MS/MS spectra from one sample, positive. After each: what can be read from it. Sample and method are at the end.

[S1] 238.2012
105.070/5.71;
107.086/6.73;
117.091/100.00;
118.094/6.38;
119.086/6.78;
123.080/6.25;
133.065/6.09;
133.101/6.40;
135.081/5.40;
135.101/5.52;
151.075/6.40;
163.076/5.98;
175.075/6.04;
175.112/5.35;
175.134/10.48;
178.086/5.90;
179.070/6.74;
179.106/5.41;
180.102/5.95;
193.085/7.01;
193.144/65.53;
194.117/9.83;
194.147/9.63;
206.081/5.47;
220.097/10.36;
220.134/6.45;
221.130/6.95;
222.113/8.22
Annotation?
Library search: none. No formula scored well. Low-mass fragments fit 135.101 C6H15O3+. RT = 3.2 min

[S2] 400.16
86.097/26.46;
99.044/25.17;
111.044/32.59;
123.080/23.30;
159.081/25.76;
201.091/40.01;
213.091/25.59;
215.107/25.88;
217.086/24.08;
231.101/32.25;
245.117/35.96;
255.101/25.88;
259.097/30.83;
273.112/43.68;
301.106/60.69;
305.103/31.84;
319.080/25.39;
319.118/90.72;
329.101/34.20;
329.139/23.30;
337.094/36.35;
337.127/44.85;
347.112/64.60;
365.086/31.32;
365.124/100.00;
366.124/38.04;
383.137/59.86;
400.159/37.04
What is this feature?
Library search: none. No formula scored well. Low-mass fragments fit 86.097 C5H12N+. Possible markers: 86.097 (leucine or isoleucine immonium). RT = 3.2 min

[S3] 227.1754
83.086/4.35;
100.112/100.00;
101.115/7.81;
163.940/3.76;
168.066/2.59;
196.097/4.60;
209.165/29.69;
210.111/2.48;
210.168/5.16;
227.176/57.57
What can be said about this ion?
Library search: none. No formula scored well. Low-mass fragments fit 100.112 C6H14N+. RT = 3.1 min

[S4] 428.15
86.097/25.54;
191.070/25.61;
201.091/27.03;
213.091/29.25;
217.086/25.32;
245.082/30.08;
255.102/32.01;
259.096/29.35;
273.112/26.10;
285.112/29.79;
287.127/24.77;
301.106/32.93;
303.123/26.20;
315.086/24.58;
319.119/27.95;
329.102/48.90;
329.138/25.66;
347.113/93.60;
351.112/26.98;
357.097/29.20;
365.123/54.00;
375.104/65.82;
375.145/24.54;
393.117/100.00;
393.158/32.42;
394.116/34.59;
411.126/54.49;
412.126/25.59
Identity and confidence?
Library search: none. No formula scored well. Low-mass fragments fit 86.097 C5H12N+. Possible markers: 86.097 (leucine or isoleucine immonium). RT = 3.2 min

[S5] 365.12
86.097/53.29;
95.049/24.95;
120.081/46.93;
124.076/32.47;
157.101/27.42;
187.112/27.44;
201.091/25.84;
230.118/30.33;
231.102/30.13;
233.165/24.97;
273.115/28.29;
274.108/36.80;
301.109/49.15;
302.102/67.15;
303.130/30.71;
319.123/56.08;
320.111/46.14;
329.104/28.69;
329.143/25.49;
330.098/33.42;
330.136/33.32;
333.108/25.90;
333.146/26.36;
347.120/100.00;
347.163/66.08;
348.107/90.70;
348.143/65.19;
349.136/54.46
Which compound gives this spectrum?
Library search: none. No formula scored well. Low-mass fragments fit 157.101 C12H13+, 120.081 C8H10N+, 86.097 C5H12N+. Possible markers: 120.081 (phenylalanine immonium), 86.097 (leucine or isoleucine immonium). RT = 3.1 min

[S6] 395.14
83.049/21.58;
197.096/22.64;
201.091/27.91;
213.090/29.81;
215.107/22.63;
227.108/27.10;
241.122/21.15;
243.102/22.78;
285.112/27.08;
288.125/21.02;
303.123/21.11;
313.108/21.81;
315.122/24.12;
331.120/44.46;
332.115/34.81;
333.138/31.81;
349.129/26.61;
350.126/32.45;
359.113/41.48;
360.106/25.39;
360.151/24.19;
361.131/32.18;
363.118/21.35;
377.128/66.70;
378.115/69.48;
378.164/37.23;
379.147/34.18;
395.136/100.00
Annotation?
Probably not a sample metabolite as such: calcium adduct ion, CaC13H29N3O6S+. Confidence 0.71. RT = 3.2 min

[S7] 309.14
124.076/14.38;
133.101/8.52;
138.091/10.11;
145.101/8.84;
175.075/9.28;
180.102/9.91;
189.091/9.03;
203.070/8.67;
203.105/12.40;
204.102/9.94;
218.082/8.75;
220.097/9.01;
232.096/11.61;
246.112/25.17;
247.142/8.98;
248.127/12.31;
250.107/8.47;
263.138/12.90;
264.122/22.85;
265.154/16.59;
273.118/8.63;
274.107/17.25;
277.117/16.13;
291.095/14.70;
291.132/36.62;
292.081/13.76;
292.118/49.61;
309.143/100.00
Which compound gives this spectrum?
Probably not a sample metabolite as such: calcium adduct ion, CaC12H29O4S+. Confidence 0.61. RT = 3.2 min

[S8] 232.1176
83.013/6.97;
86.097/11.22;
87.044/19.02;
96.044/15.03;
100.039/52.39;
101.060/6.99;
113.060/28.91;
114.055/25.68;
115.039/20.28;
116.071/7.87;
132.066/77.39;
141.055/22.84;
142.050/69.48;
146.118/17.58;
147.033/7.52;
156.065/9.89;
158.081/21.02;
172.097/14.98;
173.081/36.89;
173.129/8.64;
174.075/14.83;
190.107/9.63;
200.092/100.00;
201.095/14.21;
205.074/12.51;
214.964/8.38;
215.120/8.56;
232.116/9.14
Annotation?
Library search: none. No formula scored well. Low-mass fragments fit 142.050 C6H8NO3+, 132.066 C5H10NO3+, 100.039 C4H6NO2+. RT = 3.2 min

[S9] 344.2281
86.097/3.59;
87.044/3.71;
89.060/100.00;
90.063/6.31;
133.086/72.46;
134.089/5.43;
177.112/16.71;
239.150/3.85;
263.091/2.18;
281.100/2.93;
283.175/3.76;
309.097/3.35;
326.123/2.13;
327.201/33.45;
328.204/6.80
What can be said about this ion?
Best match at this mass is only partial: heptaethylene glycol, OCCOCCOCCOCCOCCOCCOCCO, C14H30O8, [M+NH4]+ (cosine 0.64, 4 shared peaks). No formula scored well. Low-mass fragments fit 89.060 C4H9O2+. Possible markers: 89.060 (polyethylene glycol unit). RT = 3.1 min

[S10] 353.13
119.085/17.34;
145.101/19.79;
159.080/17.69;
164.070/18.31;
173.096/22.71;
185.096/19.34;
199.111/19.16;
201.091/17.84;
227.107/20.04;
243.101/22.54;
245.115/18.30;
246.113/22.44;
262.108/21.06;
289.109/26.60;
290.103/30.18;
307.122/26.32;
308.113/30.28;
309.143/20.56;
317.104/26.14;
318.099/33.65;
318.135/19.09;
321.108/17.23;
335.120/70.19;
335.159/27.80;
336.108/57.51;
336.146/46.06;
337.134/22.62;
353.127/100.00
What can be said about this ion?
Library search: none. No formula scored well. Low-mass fragments fit 145.101 C11H13+. RT = 3.1 min

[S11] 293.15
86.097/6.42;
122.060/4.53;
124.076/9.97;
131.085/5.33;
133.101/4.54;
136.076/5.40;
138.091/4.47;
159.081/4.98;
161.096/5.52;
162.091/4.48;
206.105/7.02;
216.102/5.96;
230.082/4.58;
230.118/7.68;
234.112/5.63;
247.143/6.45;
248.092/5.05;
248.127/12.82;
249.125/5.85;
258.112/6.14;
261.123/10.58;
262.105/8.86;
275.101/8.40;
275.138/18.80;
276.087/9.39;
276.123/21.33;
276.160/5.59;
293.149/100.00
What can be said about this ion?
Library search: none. No formula scored well. Low-mass fragments fit 133.101 C10H13+, 86.097 C5H12N+. Possible markers: 86.097 (leucine or isoleucine immonium). RT = 3.2 min

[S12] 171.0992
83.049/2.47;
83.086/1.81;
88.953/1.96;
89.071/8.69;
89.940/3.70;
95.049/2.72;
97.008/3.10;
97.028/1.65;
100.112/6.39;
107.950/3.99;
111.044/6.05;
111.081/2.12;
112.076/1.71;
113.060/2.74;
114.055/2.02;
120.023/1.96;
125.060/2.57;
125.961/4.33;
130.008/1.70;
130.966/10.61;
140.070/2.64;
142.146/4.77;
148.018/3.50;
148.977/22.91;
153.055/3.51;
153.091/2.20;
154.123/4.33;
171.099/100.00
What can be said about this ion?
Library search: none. No formula scored well. Low-mass fragments fit 114.055 C5H8NO2+. RT = 3.2 min

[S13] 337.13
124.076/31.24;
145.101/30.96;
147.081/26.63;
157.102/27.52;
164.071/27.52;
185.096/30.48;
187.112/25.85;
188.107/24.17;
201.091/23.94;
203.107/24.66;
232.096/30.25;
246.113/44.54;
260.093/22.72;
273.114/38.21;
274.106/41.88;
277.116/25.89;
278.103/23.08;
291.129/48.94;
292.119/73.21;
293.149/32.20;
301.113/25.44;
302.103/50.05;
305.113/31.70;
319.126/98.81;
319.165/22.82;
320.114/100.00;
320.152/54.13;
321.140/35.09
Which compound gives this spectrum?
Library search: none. No formula scored well. Low-mass fragments fit 157.102 C12H13+. RT = 3.2 min

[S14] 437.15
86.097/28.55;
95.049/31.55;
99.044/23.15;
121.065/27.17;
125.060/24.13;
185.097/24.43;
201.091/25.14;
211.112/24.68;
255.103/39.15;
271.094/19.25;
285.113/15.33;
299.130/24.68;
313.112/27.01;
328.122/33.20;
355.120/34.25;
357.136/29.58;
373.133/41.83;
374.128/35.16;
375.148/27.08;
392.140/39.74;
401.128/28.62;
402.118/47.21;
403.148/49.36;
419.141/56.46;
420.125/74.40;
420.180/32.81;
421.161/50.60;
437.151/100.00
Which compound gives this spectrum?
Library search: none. No formula scored well. Low-mass fragments fit 86.097 C5H12N+. Possible markers: 86.097 (leucine or isoleucine immonium). RT = 3.2 min

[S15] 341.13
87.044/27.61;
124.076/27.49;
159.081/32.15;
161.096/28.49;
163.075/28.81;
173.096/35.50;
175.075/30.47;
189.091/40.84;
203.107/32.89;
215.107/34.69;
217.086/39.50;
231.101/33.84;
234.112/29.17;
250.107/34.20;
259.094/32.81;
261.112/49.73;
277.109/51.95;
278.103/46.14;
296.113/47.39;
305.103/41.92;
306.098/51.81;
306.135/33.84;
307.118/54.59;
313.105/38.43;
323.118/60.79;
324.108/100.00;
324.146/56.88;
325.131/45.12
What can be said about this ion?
Reads as metal adduct ion. Confidence 0.65. RT = 3.2 min

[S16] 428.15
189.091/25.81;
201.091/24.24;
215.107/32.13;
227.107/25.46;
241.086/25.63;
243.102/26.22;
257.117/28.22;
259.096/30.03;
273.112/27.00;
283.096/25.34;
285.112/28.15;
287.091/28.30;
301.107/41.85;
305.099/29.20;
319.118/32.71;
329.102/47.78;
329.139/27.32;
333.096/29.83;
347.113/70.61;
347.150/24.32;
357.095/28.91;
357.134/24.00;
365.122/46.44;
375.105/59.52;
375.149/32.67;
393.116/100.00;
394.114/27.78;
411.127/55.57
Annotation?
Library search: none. No formula scored well. RT = 3.3 min

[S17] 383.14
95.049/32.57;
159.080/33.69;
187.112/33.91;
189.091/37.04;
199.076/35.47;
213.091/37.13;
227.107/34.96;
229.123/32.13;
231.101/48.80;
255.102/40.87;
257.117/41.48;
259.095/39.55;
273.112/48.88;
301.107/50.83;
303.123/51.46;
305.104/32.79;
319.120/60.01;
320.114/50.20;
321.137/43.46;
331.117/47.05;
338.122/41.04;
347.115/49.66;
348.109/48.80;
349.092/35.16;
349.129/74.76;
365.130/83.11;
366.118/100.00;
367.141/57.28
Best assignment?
Reads as metal adduct ion. Confidence 0.67. RT = 3.2 min

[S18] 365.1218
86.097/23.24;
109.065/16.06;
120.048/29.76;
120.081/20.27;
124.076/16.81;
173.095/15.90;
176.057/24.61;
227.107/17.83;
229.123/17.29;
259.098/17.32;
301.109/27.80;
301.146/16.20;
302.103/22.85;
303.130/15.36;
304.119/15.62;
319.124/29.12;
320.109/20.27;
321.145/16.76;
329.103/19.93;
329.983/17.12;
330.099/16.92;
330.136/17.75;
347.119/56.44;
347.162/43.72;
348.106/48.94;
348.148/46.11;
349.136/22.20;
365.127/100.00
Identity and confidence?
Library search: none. No formula scored well. Low-mass fragments fit 120.081 C8H10N+, 86.097 C5H12N+. Possible markers: 120.081 (phenylalanine immonium), 86.097 (leucine or isoleucine immonium). RT = 3.2 min

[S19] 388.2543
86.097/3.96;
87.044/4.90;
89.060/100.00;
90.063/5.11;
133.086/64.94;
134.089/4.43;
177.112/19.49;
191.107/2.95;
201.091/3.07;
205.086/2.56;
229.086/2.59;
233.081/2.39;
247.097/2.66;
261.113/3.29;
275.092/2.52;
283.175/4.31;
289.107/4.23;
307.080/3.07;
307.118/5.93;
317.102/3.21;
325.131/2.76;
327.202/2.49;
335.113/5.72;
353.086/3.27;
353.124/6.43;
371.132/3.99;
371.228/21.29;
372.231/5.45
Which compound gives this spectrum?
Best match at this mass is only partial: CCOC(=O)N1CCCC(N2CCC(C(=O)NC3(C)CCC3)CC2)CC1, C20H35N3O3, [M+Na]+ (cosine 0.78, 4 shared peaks). No formula scored well. Low-mass fragments fit 89.060 C4H9O2+. Possible markers: 89.060 (polyethylene glycol unit). RT = 3.3 min

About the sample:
Source given for the study: environmental samples
MS platform: Q Exactive
Preparation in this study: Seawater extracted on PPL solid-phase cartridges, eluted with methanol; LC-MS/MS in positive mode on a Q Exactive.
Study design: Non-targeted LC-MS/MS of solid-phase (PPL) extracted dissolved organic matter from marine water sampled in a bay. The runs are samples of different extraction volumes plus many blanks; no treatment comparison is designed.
Extract: PPL solid-phase extraction
Method: positive mode
Material: seawater dissolved organic matter
Study: Marine DOM Hawaii K-Bay Survey
